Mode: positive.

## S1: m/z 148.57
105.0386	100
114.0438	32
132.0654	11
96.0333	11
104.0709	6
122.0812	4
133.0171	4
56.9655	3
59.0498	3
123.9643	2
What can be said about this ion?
Unknown. Retention 498 s.

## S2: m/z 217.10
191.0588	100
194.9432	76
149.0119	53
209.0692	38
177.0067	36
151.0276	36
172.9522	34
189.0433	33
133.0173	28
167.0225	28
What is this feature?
Not annotated. Retention 498 s.

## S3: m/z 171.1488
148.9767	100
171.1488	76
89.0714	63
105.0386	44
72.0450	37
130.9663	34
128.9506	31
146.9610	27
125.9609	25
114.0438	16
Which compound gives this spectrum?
Small ions: 89.0714 C3H9N2O+, 72.0450 C3H6NO+. Retention 499 s.

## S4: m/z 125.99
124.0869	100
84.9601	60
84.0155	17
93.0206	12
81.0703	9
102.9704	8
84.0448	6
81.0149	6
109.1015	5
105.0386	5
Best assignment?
Not annotated. Retention 500 s.

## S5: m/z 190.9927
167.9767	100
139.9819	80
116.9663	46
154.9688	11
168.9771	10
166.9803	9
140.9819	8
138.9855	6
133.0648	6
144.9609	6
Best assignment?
Likely inorganic or metal-containing ion. Retention 500 s.

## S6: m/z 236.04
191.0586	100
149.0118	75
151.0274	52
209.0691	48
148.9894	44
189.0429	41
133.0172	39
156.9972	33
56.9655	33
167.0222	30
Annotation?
Unknown. Retention 501 s.

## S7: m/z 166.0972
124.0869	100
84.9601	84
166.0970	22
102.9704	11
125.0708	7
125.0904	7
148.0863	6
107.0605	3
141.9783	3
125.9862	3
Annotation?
Small ions: 124.0869 C6H10N3+. Retention 501 s.

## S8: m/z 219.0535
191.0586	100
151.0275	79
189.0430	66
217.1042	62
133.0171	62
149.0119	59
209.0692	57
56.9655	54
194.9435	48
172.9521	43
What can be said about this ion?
Reads as calcium adduct ion (CaC8H14NO2Na+). Retention 502 s.

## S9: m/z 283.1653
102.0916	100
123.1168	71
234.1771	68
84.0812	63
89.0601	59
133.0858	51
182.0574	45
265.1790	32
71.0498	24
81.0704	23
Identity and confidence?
Small ions: 123.1168 C9H15+, 102.0916 C5H12NO+, 89.0601 C4H9O2+, 84.0812 C5H10N+, 81.0704 C6H9+, 71.0498 C4H7O+. Commonly read as 89.0601 (polyethylene glycol unit), 84.0812 (lysine or pipecolate immonium), though other structures fit. Retention 502 s.

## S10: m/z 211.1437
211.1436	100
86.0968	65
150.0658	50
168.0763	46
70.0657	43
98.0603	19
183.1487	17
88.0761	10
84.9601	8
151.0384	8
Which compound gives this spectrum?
Small ions: 98.0603 C5H8NO+, 88.0761 C4H10NO+, 86.0968 C5H12N+, 70.0657 C4H8N+. Commonly read as 86.0968 (leucine or isoleucine immonium), 70.0657 (proline immonium), though other structures fit. Retention 502 s.

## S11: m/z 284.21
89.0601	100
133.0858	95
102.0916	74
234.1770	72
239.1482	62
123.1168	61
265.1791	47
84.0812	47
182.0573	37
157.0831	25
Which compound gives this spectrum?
Small ions: 123.1168 C9H15+, 84.0812 C5H10N+. Commonly read as 84.0812 (lysine or pipecolate immonium), though other structures fit. Retention 503 s.

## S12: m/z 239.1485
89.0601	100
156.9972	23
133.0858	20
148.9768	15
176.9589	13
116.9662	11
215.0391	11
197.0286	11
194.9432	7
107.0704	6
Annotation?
Small ions: 107.0704 C4H11O3+, 89.0601 C4H9O2+. Commonly read as 89.0601 (polyethylene glycol unit), though other structures fit. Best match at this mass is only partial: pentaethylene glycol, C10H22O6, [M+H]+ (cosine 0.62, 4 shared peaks). Retention 504 s.

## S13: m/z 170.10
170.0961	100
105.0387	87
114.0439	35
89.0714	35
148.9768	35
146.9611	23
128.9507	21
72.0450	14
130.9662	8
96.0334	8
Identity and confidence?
Small ions: 89.0714 C3H9N2O+. Retention 506 s.

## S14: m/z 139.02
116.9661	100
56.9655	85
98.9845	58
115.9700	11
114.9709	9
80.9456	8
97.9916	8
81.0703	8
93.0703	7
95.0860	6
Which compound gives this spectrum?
Unassigned. Retention 506 s.

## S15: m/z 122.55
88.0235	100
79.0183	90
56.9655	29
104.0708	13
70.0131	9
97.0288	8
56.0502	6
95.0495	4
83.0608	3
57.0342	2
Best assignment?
No confident match or formula. Retention 507 s.

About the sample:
Sample origin: Nostoc punctiforme
Acquired on: Q Exactive
Preparation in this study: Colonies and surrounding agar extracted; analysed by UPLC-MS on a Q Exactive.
Strain: ATCC 29133 (PCC 73102)
Genotype: pks2 knockout
Medium: BG110 agar (no nitrogen)
Extract: colony and surrounding agar
Study: Nostoc punctiforme ATCC 29133
Repository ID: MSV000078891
